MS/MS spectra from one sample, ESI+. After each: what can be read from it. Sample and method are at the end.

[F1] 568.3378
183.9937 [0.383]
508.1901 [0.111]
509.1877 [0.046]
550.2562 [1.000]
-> Composition C30H51NO7P+; not identified further. A better scan would help confirm this. Some main peaks are unassigned, so the spectrum may be mixed. Elutes at 6.4 min.

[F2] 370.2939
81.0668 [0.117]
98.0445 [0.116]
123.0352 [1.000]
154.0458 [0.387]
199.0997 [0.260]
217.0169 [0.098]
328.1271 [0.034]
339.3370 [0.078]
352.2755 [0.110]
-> Tentative composition C21H40NO4+. A better scan would help confirm this. Some main peaks are unassigned, so the spectrum may be mixed. Elutes at 6.4 min.

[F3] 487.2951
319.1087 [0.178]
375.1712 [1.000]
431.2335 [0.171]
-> [M+H]+ of C29H43O4P; best candidate, uncertain: CC(C)(C)c1cc2c(c(C(C)(C)C)c1)OP(=O)(O)Oc1c(cc(C(C)(C)C)cc1C(C)(C)C)C2. Class: Organic phosphoric acids and derivatives. Elutes at 6.0 min.
Ranked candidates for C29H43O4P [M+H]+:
- CC(C)(C)c1cc2c(c(C(C)(C)C)c1)OP(=O)(O)Oc1c(cc(C(C)(C)C)cc1C(C)(C)C)C2 0.54
- CC(C)(C)c1ccc2c(C(C)(C)C)c1Cc1c(C(C)(C)C)ccc(c1C(C)(C)C)OP(=O)(O)O2 0.04
- COP1(=O)Oc2c(cc(C(C)(C)C)cc2C(C)(C)C)-c2cc(C(C)(C)C)cc(C(C)(C)C)c2O1 0.04
- CC(C)(C)c1cc2c(c(C(C)(C)C)c1)Cc1c(cc(C(C)(C)C)cc1C(C)(C)C)OP(=O)(O)O2 0.04
- something else 0.34
Fragment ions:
- m/z 431.2335 C25H36O4P+ (C4H8 lost)
- m/z 375.1712 C21H28O4P+
- m/z 319.1087 C17H20O4P+

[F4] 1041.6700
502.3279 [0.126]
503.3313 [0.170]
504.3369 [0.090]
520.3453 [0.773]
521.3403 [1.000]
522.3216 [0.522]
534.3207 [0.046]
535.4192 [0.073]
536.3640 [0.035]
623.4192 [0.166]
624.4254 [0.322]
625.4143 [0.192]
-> Tentative composition C52H101N2O14P2+. What was isolated is the M+2 isotope of that ion. Elutes at 6.8 min.

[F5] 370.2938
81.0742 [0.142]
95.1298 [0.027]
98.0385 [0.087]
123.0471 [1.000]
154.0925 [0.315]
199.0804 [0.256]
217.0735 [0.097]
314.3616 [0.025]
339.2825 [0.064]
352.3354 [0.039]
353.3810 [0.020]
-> Tentative composition C21H40NO4+. A better scan would help confirm this. Some main peaks are unassigned, so the spectrum may be mixed. Elutes at 6.2 min.

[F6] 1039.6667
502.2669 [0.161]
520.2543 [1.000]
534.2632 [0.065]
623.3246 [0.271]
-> Tentative composition C52H101N2O14P2+. A better scan would help confirm this. Some main peaks are unassigned, so the spectrum may be mixed. Elutes at 6.8 min.

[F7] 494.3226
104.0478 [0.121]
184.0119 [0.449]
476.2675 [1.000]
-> Tentative composition C24H49NO7P+. A better scan would help confirm this. Some main peaks are unassigned, so the spectrum may be mixed. Elutes at 6.4 min.

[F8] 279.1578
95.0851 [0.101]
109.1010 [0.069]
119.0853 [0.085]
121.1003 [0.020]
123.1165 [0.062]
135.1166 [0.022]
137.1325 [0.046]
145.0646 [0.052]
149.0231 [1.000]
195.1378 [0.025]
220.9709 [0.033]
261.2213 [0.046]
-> C16H23O4+; most likely C16H22O4 as [M+H]+. No structure assigned. Elutes at 6.0 min.
Ranked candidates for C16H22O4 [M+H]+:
- Dibutyl phthalate, CCCCOC(=O)c1ccccc1C(=O)OCCCC 0.30
- Diisobutyl phthalate, CC(C)COC(=O)c1ccccc1C(=O)OCC(C)C 0.07
- MEHP, CCCCC(CC)COC(=O)c1ccccc1C(=O)O 0.05
- something else 0.58
Fragment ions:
- m/z 149.0231 C8H5O3+
- m/z 145.0646 C10H9O+
- m/z 137.1325 C10H17+
- m/z 123.1165 C9H15+
- m/z 119.0853 C9H11+
- m/z 109.1010 C8H13+
- m/z 95.0851 C7H11+

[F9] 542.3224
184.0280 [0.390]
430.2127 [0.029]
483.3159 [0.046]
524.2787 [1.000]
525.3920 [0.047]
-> Tentative composition C28H49NO7P+. A better scan would help confirm this. Some main peaks are unassigned, so the spectrum may be mixed. Elutes at 6.1 min.

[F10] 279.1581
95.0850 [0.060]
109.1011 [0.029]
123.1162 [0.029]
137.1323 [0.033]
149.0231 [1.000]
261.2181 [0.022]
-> [M+H]+ of C16H22O4; a weak lead is Dibutyl phthalate, CCCCOC(=O)c1ccccc1C(=O)OCCCC or something close to it. Elutes at 6.4 min.
Ranked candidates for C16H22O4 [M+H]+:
- Dibutyl phthalate, CCCCOC(=O)c1ccccc1C(=O)OCCCC 0.52
- Diisobutyl phthalate, CC(C)COC(=O)c1ccccc1C(=O)OCC(C)C 0.07
- MEHP, CCCCC(CC)COC(=O)c1ccccc1C(=O)O 0.05
- something else 0.36
Fragment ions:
- m/z 149.0231 C8H5O3+
- m/z 95.0850 C7H11+

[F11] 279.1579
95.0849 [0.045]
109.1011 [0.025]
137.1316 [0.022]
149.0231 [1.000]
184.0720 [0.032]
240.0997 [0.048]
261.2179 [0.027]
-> [M+H]+ of C16H22O4; a weak lead is Dibutyl phthalate, CCCCOC(=O)c1ccccc1C(=O)OCCCC or something close to it. Elutes at 6.6 min.
Ranked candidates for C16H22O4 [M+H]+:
- Dibutyl phthalate, CCCCOC(=O)c1ccccc1C(=O)OCCCC 0.52
- Diisobutyl phthalate, CC(C)COC(=O)c1ccccc1C(=O)OCC(C)C 0.07
- MEHP, CCCCC(CC)COC(=O)c1ccccc1C(=O)O 0.05
- something else 0.36
Fragment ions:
- m/z 149.0231 C8H5O3+
- m/z 95.0849 C7H11+

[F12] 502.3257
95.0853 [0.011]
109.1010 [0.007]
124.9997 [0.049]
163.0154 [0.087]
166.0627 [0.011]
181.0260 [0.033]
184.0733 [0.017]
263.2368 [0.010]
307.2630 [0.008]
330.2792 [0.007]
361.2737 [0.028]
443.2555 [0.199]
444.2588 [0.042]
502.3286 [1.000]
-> Tentative composition C26H49NO6P+. Elutes at 6.8 min.
Fragment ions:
- m/z 502.3286 C26H49NO6P+ precursor
- m/z 443.2555 C23H40O6P+ (C3H9N lost)
- m/z 361.2737 C23H37O3+
- m/z 263.2368 C18H31O+
- m/z 184.0733 C5H15NO4P+
- m/z 181.0260 C5H10O5P+
- m/z 166.0627 C5H13NO3P+
- m/z 163.0154 C5H8O4P+
- m/z 124.9997 C2H6O4P+
- m/z 95.0853 C7H11+

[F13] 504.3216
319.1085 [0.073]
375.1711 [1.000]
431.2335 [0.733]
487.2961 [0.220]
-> Tentative composition C29H47NO4P+. Elutes at 6.0 min.
Ranked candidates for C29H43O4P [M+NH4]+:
- CC(C)(C)c1cc2c(c(C(C)(C)C)c1)OP(=O)(O)Oc1c(cc(C(C)(C)C)cc1C(C)(C)C)C2 0.47
- something else 0.53
Fragment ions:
- m/z 487.2961 C29H44O4P+ (NH3 lost)
- m/z 431.2335 C25H36O4P+ (C4H11N lost)
- m/z 375.1711 C21H28O4P+
- m/z 319.1085 C17H20O4P+

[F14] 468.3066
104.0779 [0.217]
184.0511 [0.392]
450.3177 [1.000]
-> Tentative composition C22H47NO7P+. Some main peaks are unassigned, so the spectrum may be mixed. Elutes at 6.1 min.

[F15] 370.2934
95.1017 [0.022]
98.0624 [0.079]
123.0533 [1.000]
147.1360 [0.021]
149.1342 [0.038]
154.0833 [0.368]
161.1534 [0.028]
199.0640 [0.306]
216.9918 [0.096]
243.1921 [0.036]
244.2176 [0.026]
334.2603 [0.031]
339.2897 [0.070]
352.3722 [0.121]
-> Tentative composition C21H40NO4+. Elutes at 6.6 min.

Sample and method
MS platform: LTQ Velos ETD
Preparation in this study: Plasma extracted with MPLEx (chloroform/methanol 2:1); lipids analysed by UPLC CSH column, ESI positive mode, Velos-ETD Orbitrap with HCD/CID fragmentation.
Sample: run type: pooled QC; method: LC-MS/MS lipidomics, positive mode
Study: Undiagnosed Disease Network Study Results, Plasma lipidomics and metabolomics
